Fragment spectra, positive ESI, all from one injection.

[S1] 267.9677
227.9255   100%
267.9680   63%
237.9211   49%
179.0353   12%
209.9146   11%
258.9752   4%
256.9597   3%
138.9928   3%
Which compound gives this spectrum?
Likely inorganic or metal-containing ion. (p = 0.80). Elutes at 0.1 min.

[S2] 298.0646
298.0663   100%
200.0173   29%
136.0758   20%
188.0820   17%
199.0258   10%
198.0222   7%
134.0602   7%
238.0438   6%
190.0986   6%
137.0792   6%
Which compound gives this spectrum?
Precursor loses C2H4O2 to 238.0438. Ranked ion formulas (unconfirmed): C15H12N3O2S+ (64% of fragment height). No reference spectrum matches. Elutes at 2.3 min.

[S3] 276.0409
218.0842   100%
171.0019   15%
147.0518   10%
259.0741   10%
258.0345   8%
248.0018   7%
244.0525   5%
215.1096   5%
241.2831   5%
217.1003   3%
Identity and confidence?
Composition C10H11N3NaO3S+; not identified further. This ion alone may not settle the call. Much of the strong signal is not assigned to this ion. Elutes at 2.3 min.

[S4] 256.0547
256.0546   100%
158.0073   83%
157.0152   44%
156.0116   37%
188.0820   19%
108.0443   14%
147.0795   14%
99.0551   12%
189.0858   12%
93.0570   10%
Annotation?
Low-mass fragments fit 99.0551 C4H7N2O+. Formula: undetermined. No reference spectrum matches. Elutes at 2.3 min.

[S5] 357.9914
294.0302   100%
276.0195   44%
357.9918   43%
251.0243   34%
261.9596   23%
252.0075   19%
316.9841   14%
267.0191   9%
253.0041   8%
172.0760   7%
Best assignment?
Probably not a sample metabolite as such: iron adduct ion, FeC16H13NO3Cl+. (p = 0.81). Elutes at 2.3 min.

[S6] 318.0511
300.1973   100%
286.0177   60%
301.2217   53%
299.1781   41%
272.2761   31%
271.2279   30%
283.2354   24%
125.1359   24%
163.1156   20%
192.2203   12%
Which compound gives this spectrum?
Composition C12H13N3NaO4S+; not identified further. This ion alone may not settle the call. Much of the strong signal is not assigned to this ion. Elutes at 2.4 min.

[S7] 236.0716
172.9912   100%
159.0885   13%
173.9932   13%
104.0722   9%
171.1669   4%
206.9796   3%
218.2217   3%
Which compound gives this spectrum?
Composition C10H15NNaO2S+; not identified further. This ion alone may not settle the call. Elutes at 2.6 min.

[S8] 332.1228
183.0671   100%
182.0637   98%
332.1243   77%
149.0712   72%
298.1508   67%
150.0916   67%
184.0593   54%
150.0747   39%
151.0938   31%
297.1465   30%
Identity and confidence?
Low-mass fragments fit 150.0916 C9H12NO+. Formula: undetermined. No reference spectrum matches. Elutes at 3.2 min.

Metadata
Species: Homo sapiens
Instrument: LTQ Velos ETD
Method: LC-MS/MS lipidomics positive mode
Clinical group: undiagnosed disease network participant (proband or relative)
Material: blood plasma
Study: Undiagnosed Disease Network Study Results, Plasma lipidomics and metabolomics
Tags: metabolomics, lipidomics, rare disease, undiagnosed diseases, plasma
